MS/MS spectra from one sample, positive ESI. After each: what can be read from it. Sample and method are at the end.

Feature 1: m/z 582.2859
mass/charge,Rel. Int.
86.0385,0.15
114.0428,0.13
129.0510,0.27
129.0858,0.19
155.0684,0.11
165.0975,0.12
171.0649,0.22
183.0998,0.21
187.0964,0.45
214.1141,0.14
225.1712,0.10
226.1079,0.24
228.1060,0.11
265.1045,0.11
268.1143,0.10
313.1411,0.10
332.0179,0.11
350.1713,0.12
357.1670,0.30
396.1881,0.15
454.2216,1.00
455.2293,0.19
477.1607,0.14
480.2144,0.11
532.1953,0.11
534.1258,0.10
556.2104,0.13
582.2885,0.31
Best ion formula, uncertain: C25H40N7O9+. A better scan would help confirm this. Retention time: 1.6 min.
Assigned peaks: 582.2885 C25H40N7O9+ precursor | 454.2216 C22H28N7O4+ | 396.1881 C17H26N5O6+ | 350.1713 C17H24N3O5+ | 225.1712 C11H21N4O+ | 187.0964 C9H15O4+ | 171.0649 C8H11O4+ | 165.0975 C4H13N4O3+

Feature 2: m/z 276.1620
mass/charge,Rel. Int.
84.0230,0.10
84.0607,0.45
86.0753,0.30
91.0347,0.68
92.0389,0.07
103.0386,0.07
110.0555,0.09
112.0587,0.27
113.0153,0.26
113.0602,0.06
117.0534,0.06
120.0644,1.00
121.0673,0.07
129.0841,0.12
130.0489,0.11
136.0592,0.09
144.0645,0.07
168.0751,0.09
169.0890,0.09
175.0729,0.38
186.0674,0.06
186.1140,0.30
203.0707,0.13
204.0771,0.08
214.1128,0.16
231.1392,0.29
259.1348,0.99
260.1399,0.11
Losses from the precursor: NH3 to 259.1348. Small ions: 130.0489 C5H8NO3+, 103.0386 C4H7O3+. Retention time: 1.4 min.

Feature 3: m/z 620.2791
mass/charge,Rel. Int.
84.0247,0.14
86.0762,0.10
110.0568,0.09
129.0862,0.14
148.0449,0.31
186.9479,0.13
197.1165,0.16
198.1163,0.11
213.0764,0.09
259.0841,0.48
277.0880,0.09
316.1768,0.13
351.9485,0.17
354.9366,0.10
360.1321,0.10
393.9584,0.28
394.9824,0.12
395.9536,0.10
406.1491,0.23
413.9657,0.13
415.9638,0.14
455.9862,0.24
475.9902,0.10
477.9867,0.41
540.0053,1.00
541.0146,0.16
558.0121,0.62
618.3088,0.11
Ion formula C25H42N5O13+; adduct and structure open. A better scan would help confirm this. Much of the strong signal is not assigned to this ion. Retention time: 1.4 min.

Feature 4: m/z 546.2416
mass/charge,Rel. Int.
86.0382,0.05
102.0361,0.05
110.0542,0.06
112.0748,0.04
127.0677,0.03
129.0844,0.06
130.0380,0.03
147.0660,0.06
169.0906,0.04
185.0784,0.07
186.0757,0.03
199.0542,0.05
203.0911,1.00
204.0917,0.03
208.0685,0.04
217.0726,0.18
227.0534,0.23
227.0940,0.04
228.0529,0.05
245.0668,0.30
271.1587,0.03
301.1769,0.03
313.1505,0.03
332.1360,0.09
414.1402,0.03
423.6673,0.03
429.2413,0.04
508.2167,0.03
Ion C22H36N5O11+, likely [M+H]+ of C22H35N5O11; structure open. A better scan would help confirm this. Retention time: 1.8 min.
Candidates for C22H35N5O11 [M+H]+, with the chance of each: 0.09 CC(C)C(NC(=O)C(CC(=O)O)NC(=O)C(N)CCC(=O)O)C(=O)N1CCCC1C(=O)NC(CO)C(=O)O (in silico) | 0.06 CC(C)C(NC(=O)C(CCC(=O)O)NC(=O)C(N)CC(=O)O)C(=O)N1CCCC1C(=O)NC(CO)C(=O)O (in silico) | 0.85 none of these
Assigned peaks: 227.0534 C8H9N3O5+• | 217.0726 C10H9N4O2+ | 203.0911 C9H15O5+ | 112.0748 C6H10NO+

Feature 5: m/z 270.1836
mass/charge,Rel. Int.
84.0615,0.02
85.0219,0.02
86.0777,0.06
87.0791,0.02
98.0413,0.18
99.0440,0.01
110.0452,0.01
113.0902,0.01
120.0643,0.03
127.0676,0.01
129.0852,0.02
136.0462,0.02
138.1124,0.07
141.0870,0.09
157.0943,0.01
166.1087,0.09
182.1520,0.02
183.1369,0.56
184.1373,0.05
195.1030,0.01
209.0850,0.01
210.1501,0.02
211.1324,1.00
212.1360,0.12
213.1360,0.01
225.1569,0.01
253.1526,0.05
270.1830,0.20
Formula candidates: C11H29NO4P+ 0.18. Retention time: 1.7 min.

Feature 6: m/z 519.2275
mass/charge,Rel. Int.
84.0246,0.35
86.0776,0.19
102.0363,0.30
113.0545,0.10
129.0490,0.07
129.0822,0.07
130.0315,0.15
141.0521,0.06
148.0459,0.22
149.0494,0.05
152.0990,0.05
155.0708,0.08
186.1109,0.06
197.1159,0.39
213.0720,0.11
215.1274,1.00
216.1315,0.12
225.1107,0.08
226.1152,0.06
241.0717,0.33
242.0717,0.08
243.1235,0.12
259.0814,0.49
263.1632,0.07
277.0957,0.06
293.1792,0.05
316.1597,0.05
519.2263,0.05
Ion C21H35N4O11+, likely [M+H]+ of C21H34N4O11; structure open. A better scan would help confirm this. Retention time: 1.7 min.
Candidates for C21H34N4O11 [M+H]+, with the chance of each: 0.11 CC(C)CC(NC(=O)C(N)CCC(=O)O)C(=O)NC(CCC(=O)O)C(=O)NC(CCC(=O)O)C(=O)O (in silico) | 0.89 none of these
Assigned peaks: 519.2263 C21H35N4O11+ precursor | 316.1597 C11H26NO9+ | 277.0957 C17H13N2O2+ | 263.1632 C16H23O3+ | 215.1274 C11H19O4+ | 213.0720 C5H13N2O7+ | 197.1159 C9H15N3O2+• | 155.0708 C8H11O3+

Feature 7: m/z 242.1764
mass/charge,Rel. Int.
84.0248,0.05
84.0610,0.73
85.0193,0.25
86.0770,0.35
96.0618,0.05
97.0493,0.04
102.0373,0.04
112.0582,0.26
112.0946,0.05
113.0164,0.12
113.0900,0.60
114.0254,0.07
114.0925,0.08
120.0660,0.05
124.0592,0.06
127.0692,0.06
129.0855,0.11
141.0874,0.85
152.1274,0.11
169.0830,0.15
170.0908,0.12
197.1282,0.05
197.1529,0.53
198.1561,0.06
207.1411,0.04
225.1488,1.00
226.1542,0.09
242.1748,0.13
Best ion formula, uncertain: C13H24NO3+. Much of the strong signal is not assigned to this ion. Retention time: 1.3 min.

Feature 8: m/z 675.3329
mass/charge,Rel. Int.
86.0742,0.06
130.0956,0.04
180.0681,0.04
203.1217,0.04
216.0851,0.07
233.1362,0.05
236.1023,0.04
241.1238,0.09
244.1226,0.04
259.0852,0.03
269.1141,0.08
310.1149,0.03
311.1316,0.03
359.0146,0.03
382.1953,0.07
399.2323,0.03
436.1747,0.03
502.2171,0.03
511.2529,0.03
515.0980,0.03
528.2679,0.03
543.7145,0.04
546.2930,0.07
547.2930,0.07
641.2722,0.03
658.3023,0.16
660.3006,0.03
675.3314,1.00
Ion C27H47N8O12+, likely [M+H]+ of C27H46N8O12; structure open. A better scan would help confirm this. Retention time: 1.3 min.
Candidates for C27H46N8O12 [M+H]+, with the chance of each: 0.13 CC(C)CC(NC(=O)C(CCC(=O)O)NC(=O)C(N)CCCN=C(N)N)C(=O)NC(CCC(=O)O)C(=O)NC(CCC(=O)O)C(=O)O | 0.04 CCC(C)C(NC(=O)C(CCC(=O)O)NC(=O)C(N)CCCNC(=N)N)C(=O)NC(CCC(=O)O)C(=O)NC(CCC(=O)O)C(=O)O (in silico) | 0.83 none of these
Assigned peaks: 675.3314 C27H47N8O12+ precursor | 658.3023 C27H44N7O12+ (NH3 lost) | 547.2930 C19H43N6O12+ | 528.2679 C23H38N5O9+ | 311.1316 C8H19N6O7+ | 236.1023 C11H14N3O3+ | 233.1362 C7H17N6O3+ | 180.0681 C12H8N2+•

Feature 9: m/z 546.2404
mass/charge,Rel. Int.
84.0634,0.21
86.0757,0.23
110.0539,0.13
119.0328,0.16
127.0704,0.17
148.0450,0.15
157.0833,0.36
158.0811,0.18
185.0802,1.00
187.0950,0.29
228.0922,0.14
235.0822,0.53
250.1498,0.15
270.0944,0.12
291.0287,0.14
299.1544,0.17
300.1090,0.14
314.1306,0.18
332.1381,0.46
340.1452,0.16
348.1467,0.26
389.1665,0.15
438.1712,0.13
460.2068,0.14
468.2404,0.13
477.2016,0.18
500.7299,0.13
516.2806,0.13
Best ion formula, uncertain: C22H36N5O11+. A better scan would help confirm this. Retention time: 1.5 min.
Assigned peaks: 460.2068 C20H32N2O10+• | 438.1712 C16H28N3O11+ | 389.1665 C15H25N4O8+ | 340.1452 C10H22N5O8+ | 332.1381 C17H20N2O5+• | 314.1306 C8H20N5O8+ | 250.1498 C8H20N5O4+ | 228.0922 C18H12+• | 185.0802 C9H13O4+ | 158.0811 C7H12NO3+

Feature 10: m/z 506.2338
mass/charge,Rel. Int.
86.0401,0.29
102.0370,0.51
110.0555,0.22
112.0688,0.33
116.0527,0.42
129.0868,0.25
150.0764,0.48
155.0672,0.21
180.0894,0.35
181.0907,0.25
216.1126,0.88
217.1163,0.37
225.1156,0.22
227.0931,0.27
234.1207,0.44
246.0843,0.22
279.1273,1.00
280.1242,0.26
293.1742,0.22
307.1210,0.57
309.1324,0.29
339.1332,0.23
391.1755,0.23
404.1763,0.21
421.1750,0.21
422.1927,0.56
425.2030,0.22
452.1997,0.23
Best ion formula, uncertain: C21H36N3O11+. A better scan would help confirm this. Retention time: 1.3 min.
Assigned peaks: 452.1997 C18H32N2O11+• | 425.2030 C18H33O11+ (C3H3N3 lost) | 422.1927 C20H28N3O7+ (CH8O4 lost) | 391.1755 C19H25N3O6+• | 339.1332 C16H21NO7+• | 309.1324 C16H21O6+ | 293.1742 C17H25O4+ | 246.0843 C9H14N2O6+• | 227.0931 C14H13NO2+• | 225.1156 C15H15NO+• | 216.1126 C12H14N3O+ | 180.0894 C9H12N2O2+• | 155.0672 C3H11N2O5+ | 150.0764 C5H12NO4+

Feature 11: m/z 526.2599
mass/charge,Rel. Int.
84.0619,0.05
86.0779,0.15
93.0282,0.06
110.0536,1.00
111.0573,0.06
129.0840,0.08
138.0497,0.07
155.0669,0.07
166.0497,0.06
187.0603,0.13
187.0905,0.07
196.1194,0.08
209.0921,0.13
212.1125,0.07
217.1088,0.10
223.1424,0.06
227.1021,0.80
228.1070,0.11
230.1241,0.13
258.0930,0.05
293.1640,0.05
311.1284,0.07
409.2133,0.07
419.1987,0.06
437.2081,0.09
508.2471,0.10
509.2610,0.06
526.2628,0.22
Best ion formula, uncertain: C22H36N7O8+. A better scan would help confirm this. Retention time: 1.4 min.

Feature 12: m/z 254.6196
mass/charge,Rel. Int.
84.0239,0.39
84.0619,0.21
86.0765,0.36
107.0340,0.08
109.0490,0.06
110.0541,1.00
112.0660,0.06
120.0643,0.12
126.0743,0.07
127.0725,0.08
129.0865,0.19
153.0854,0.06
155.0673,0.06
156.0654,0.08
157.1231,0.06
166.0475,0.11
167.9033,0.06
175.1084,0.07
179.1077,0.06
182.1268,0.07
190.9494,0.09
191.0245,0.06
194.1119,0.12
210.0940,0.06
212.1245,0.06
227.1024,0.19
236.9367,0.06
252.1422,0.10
Unknown. Retention time: 1.4 min.

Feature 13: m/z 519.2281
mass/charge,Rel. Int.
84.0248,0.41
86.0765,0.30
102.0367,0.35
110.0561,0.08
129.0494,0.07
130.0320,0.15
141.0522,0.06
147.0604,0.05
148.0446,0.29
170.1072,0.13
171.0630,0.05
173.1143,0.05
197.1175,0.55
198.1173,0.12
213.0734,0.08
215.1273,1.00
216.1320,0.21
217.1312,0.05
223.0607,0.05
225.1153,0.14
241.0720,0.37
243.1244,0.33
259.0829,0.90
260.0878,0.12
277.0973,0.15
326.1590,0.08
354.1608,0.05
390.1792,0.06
Ion C21H35N4O11+, likely [M+H]+ of C21H34N4O11; structure open. Class: Polypeptides. A better scan would help confirm this. Retention time: 1.7 min.
Candidates for C21H34N4O11 [M+H]+, with the chance of each: 0.12 CC(C)CC(NC(=O)C(N)CCC(=O)O)C(=O)NC(CCC(=O)O)C(=O)NC(CCC(=O)O)C(=O)O (in silico) | 0.88 none of these
Assigned peaks: 326.1590 C16H24NO6+ | 259.0829 C12H11N4O3+ | 243.1244 C13H15N4O+ | 225.1153 C15H15NO+• | 215.1273 C11H19O4+ | 197.1175 C11H17O3+

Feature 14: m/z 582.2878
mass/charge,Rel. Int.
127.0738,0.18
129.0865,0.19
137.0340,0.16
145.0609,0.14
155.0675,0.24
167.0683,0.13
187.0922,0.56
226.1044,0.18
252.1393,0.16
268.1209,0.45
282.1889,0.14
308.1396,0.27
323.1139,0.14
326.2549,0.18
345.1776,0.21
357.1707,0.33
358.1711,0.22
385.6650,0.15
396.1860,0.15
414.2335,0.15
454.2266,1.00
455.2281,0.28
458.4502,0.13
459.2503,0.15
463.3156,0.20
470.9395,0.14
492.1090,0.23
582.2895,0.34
Best ion formula, uncertain: C25H40N7O9+. A better scan would help confirm this. Retention time: 1.6 min.
Candidates for C25H39N7O9 [M+H]+, with the chance of each: 0.10 CC(N)C(=O)NCC(=O)N1CCCC1C(=O)N1CC(O)CC1C(=O)NCC(=O)N1CCCC1C(=O)NC(C)C(=O)O (in silico) | 0.90 none of these
Assigned peaks: 582.2895 C25H40N7O9+ precursor | 459.2503 C23H33N5O5+• | 454.2266 C15H32N7O9+ | 414.2335 C18H32N5O6+ | 358.1711 C14H24N5O6+ | 345.1776 C14H25N4O6+ | 326.2549 C16H32N5O2+ | 323.1139 C16H19O7+ | 308.1396 C18H18N3O2+ | 282.1889 C8H24N7O4+ | 268.1209 C16H16N2O2+• | 252.1393 C17H18NO+ | 145.0609 C5H9N2O3+ | 137.0340 C6H5N2O2+

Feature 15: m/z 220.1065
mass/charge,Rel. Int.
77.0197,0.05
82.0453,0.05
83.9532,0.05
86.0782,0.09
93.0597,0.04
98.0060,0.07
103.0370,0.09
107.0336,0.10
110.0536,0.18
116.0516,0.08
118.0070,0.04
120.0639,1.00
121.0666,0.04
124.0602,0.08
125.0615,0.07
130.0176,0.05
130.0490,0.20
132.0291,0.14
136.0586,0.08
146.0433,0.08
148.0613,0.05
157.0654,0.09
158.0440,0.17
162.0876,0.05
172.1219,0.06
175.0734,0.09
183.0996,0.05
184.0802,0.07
Not annotated. Retention time: 1.4 min.

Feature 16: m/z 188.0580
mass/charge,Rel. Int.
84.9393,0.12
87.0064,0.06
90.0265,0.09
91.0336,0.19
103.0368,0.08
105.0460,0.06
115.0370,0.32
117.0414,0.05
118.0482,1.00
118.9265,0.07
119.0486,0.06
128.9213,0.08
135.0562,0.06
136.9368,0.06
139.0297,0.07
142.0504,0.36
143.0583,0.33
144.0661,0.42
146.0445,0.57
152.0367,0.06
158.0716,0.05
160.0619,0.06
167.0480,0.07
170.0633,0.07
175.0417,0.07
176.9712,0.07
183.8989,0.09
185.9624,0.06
Unknown. Retention time: 1.9 min.

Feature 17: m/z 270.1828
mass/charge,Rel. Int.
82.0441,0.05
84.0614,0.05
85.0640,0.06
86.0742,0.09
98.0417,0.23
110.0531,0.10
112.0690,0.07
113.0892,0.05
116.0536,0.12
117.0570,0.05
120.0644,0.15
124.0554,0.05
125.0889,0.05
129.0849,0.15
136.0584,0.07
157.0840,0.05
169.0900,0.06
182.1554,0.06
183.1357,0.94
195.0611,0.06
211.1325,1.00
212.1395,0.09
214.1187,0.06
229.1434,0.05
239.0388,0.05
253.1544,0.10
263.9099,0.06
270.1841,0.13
Formula candidates: C13H24N3O3+ 0.35. Retention time: 1.6 min.

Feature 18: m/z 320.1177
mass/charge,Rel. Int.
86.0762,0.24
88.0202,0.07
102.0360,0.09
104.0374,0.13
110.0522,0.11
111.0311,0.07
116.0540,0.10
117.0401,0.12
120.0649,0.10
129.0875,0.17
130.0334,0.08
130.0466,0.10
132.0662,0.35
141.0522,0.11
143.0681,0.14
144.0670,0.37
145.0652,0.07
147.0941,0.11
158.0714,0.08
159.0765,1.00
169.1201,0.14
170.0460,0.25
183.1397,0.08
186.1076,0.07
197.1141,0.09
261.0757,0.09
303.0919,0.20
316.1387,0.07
Best ion formula, uncertain: C14H18N5O2S+. Retention time: 1.6 min.

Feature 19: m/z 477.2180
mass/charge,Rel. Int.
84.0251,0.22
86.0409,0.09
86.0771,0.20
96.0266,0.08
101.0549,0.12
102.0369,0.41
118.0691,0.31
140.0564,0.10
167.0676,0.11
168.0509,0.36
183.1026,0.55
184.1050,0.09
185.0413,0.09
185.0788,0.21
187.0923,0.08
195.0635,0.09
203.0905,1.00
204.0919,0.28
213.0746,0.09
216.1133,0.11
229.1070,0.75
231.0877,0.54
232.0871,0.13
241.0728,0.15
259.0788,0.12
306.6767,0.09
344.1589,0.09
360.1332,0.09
Ion C19H33N4O10+, likely [M+H]+ of C19H32N4O10; structure open. A better scan would help confirm this. Retention time: 1.4 min.
Candidates for C19H32N4O10 [M+H]+, with the chance of each: 0.12 CC(C)C(NC(=O)C(CCC(=O)O)NC(=O)C(CCC(=O)O)NC(=O)C(N)C(C)O)C(=O)O (in silico) | 0.88 none of these
Assigned peaks: 344.1589 C18H22N3O4+ | 259.0788 C9H13N3O6+• | 241.0728 C12H9N4O2+ | 232.0871 C15H10N3+ | 231.0877 C11H11N4O2+ | 216.1133 C12H14N3O+ | 203.0905 C9H15O5+ | 185.0788 C7H11N3O3+• | 185.0413 C3H9N2O7+ | 183.1026 C10H15O3+ | 168.0509 C4H10NO6+

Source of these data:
Mass spectrometer: maXis
Preparation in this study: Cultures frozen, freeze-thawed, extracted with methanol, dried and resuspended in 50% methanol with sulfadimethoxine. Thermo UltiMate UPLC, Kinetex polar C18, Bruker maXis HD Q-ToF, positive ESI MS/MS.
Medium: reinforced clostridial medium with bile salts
Time: 72 h anaerobic incubation
Extract: methanol
Method: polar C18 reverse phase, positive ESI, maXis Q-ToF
Strain: Peptoniphilus sp. F0131
Run type: medium control
Project: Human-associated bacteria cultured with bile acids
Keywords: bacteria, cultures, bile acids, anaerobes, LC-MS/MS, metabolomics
